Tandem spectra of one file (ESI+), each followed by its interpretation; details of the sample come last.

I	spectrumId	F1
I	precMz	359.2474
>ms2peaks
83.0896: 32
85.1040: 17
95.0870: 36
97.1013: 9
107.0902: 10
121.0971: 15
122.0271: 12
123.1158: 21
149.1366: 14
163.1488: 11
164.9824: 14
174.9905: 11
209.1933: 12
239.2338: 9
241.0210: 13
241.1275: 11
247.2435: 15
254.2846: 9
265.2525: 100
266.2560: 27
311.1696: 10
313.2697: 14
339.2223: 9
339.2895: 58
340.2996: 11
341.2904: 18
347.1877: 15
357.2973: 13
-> Low-mass fragments fit 163.1488 C12H19+, 121.0971 C4H13N2O2+, 97.1013 C7H13+. Retention time: 583 s.

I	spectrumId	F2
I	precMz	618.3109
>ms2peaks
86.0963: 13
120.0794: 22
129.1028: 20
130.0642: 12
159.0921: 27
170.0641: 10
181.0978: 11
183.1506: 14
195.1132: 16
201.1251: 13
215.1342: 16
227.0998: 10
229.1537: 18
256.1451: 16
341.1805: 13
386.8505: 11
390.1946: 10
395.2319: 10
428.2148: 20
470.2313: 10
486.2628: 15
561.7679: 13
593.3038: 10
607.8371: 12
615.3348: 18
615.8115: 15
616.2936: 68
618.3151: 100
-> Low-mass fragments fit 159.0921 C10H11N2+, 129.1028 C6H13N2O+, 86.0963 C5H12N+. Often a marker: 159.0921 (tryptophan immonium), 86.0963 (leucine or isoleucine immonium); isomers are possible. Retention time: 223 s.

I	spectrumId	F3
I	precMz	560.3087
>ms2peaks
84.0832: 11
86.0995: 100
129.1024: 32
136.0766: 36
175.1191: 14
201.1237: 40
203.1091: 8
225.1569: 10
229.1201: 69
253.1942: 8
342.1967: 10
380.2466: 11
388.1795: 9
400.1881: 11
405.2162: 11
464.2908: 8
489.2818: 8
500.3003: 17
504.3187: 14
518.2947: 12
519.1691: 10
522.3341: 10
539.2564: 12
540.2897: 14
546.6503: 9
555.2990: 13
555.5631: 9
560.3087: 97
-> Losses from the precursor: C6H12O6 to 380.2466. Low-mass fragments fit 136.0766 C8H10NO+. Often a marker: 136.0766 (tyrosine immonium); isomers are possible. Retention time: 332 s.

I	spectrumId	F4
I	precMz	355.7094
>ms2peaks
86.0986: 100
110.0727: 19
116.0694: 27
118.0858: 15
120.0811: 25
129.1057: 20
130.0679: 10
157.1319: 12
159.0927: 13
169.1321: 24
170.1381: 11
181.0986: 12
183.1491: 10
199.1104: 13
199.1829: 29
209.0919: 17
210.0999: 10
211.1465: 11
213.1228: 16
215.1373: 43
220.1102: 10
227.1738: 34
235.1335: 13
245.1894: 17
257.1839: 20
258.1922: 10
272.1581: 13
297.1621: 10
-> Low-mass fragments fit 120.0811 C8H10N+. Often a marker: 120.0811 (phenylalanine immonium); isomers are possible. Retention time: 194 s.

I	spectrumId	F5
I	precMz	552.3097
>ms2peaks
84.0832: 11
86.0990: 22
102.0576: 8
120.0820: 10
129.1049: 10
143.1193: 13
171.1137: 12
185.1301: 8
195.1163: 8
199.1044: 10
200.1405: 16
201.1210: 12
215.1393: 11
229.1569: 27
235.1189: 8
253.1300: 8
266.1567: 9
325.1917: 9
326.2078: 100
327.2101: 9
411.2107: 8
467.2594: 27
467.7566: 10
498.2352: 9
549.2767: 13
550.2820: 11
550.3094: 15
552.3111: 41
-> Low-mass fragments fit 171.1137 C8H15N2O2+, 120.0820 C8H10N+. Retention time: 208 s.

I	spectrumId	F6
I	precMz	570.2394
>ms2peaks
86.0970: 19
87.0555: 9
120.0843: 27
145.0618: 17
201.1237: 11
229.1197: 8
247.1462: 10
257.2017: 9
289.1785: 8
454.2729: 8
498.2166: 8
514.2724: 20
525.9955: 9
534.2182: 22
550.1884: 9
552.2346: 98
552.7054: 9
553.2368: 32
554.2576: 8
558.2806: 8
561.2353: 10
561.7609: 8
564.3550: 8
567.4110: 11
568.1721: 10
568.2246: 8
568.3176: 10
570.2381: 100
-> Losses from the precursor: 2 H2O to 534.2182. Low-mass fragments fit 87.0555 C3H7N2O+, 86.0970 C5H12N+. Often a marker: 86.0970 (leucine or isoleucine immonium); isomers are possible. Retention time: 253 s.

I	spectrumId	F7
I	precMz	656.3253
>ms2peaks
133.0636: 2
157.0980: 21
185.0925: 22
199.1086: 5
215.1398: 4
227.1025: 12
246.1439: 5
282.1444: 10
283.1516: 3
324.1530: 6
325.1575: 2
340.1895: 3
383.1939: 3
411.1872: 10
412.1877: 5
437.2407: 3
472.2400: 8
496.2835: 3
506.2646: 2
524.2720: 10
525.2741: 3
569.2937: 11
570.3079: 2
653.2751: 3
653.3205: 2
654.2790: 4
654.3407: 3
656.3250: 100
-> [M+H]+ of C28H45N7O11; a weak lead is CCC(C)C(NC(=O)C(CCC(=O)O)NC(=O)C1CCCN1C(=O)C1CCCN1C(=O)C(N)CO)C(=O)NC(CC(N)=O)C(=O)O or something close to it. Class: Polypeptides. Confidence 0.50. Retention time: 131 s.
Ranked candidates for C28H45N7O11 [M+H]+: CCC(C)C(NC(=O)C(CCC(=O)O)NC(=O)C1CCCN1C(=O)C1CCCN1C(=O)C(N)CO)C(=O)NC(CC(N)=O)C(=O)O, p=28%; something else, p=72%
Peak assignments: 157.0980 C7H13N2O2+; 185.0925 C8H13N2O3+; 199.1086 C9H15N2O3+; 215.1398 C10H19N2O3+; 227.1025 C10H15N2O4+; 324.1530 C10H22N5O7+; 340.1895 C17H22N7O+; 524.2720 C24H38N5O8+; 569.2937 C25H41N6O9+; 656.3250 C28H46N7O11+ precursor

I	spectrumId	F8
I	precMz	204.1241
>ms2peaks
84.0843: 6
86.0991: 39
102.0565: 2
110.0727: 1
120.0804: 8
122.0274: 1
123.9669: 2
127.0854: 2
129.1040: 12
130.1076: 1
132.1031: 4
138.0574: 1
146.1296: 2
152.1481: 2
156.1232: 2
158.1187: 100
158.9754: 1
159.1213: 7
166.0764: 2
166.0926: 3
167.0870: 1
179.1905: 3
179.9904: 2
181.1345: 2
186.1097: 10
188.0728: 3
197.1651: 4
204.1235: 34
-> The ion is C9H18NO4+. Class: Carboxylic acids and derivatives. This scan alone may not settle the call. Confidence 0.96. Retention time: 166 s.
Peak assignments: 120.0804 C8H10N+; 132.1031 C6H14NO2+; 158.1187 C8H16NO2+; 204.1235 C9H18NO4+ precursor

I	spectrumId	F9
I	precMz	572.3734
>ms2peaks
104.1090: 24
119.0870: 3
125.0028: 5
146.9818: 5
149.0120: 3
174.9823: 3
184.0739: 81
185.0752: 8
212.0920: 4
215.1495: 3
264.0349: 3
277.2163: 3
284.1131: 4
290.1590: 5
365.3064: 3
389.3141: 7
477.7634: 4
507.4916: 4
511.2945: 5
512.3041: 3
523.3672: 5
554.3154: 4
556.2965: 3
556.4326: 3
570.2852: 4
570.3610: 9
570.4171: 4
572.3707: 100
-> Tentative composition C30H55NO7P+. Confidence 0.55. Retention time: 481 s.
Peak assignments: 184.0739 C5H15NO4P+; 212.0920 C10H14NO4+; 572.3707 C30H55NO7P+ precursor

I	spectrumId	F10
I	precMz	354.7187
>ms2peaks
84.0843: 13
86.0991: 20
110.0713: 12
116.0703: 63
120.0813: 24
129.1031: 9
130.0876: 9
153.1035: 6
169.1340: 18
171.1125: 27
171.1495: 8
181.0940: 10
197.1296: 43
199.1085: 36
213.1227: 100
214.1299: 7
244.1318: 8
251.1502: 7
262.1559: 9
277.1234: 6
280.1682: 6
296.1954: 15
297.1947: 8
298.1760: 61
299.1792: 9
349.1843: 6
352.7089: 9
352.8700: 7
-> Low-mass fragments fit 153.1035 C8H13N2O+, 129.1031 C6H13N2O+, 120.0813 C8H10N+, 116.0703 C5H10NO2+, 110.0713 C5H8N3+. Often a marker: 120.0813 (phenylalanine immonium); isomers are possible. Retention time: 174 s.

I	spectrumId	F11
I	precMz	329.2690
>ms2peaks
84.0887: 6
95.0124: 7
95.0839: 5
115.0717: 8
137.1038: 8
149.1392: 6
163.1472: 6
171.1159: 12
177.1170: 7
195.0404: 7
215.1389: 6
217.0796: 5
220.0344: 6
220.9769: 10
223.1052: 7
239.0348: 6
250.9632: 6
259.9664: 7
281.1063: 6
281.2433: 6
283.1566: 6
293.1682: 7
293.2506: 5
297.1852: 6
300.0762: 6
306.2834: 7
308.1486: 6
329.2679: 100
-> Tentative composition C19H37O4+. This scan alone may not settle the call. Retention time: 408 s.

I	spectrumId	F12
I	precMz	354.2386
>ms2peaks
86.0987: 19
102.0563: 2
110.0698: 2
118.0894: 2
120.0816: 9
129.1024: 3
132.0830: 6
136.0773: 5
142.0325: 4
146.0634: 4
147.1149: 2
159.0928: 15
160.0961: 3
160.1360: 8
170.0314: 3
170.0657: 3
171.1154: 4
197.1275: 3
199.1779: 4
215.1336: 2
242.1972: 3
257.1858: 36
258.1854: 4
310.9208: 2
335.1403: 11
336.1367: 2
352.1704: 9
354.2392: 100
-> Tentative composition C18H32N3O4+. Retention time: 200 s.

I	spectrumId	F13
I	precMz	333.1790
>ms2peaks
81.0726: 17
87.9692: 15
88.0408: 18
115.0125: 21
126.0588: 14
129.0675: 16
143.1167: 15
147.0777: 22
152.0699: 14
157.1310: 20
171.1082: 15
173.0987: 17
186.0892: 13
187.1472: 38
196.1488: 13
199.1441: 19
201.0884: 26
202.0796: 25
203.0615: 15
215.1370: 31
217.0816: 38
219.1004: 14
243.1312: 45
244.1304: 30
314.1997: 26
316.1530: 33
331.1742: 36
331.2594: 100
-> Tentative composition C16H26N2NaO4+. Retention time: 93 s.

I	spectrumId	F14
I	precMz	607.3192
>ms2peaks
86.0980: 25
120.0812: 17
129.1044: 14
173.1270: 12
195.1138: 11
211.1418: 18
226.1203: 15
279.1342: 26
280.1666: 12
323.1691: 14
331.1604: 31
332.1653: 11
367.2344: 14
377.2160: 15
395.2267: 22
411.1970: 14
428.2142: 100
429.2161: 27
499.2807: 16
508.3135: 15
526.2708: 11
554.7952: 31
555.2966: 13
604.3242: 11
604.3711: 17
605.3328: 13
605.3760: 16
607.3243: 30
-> Low-mass fragments fit 120.0812 C8H10N+. Often a marker: 120.0812 (phenylalanine immonium); isomers are possible. Retention time: 220 s.

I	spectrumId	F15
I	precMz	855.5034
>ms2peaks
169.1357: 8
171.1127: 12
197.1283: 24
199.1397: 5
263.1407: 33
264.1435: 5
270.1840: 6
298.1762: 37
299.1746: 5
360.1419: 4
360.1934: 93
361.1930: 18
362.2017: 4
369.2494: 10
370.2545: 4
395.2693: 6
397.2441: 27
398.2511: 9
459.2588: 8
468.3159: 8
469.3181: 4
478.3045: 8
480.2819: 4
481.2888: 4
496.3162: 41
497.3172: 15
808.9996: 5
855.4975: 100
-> [M+H]+ of C43H66N8O10; a weak lead is CC(C)C(NC(=O)C(NC(=O)C1CCCN1C(=O)C(N)C(C)O)C(C)C)C(=O)NC(C(=O)N1CCCC1C(=O)N1CCCC1C(=O)NC(Cc1ccccc1)C(=O)O)C(C)C or something close to it. Confidence 0.59. Retention time: 242 s.
Ranked candidates for C43H66N8O10 [M+H]+: CC(C)C(NC(=O)C(NC(=O)C1CCCN1C(=O)C(N)C(C)O)C(C)C)C(=O)NC(C(=O)N1CCCC1C(=O)N1CCCC1C(=O)NC(Cc1ccccc1)C(=O)O)C(C)C, p=59%; something else, p=41%
Peak assignments: 171.1127 C8H15N2O2+; 197.1283 C10H17N2O2+; 263.1407 C14H19N2O3+; 298.1762 C14H24N3O4+; 299.1746 C14H19N8+; 362.2017 C9H28N7O8+; 855.4975 C43H67N8O10+ precursor

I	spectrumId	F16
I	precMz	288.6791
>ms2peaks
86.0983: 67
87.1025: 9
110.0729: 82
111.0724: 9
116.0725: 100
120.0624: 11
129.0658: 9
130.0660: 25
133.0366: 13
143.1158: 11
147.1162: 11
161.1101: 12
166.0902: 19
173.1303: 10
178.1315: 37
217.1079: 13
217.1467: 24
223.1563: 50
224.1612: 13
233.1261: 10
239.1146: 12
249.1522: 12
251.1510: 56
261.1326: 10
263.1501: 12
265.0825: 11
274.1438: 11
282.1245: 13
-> Unassigned. Retention time: 193 s.

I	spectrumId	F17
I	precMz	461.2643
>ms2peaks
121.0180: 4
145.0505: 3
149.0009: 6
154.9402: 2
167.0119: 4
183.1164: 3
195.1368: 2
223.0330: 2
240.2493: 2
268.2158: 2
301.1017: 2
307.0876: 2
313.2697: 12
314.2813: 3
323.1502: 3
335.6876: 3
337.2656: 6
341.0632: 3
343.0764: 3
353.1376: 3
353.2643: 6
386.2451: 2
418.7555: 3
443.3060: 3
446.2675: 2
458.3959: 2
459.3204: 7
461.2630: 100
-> Tentative composition C21H43NaO7P+. Another ion of the same compound would help confirm this. Retention time: 542 s.

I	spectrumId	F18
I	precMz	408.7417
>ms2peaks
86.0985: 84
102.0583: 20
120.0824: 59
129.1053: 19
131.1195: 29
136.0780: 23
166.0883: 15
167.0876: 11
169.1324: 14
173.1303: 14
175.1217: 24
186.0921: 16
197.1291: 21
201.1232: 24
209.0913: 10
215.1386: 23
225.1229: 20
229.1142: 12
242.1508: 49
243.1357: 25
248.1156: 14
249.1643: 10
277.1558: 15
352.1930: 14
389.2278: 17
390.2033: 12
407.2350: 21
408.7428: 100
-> No annotation. Retention time: 188 s.

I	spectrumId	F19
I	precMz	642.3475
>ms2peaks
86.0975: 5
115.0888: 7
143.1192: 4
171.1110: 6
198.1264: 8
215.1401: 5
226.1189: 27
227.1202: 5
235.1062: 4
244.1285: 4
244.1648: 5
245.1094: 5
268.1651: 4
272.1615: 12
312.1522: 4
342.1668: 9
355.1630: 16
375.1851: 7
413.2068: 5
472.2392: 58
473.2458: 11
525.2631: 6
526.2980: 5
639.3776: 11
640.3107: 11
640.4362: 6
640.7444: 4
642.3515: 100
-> No confident match or formula. Retention time: 161 s.

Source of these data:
Species: Mus musculus
Acquired on: maXis
Preparation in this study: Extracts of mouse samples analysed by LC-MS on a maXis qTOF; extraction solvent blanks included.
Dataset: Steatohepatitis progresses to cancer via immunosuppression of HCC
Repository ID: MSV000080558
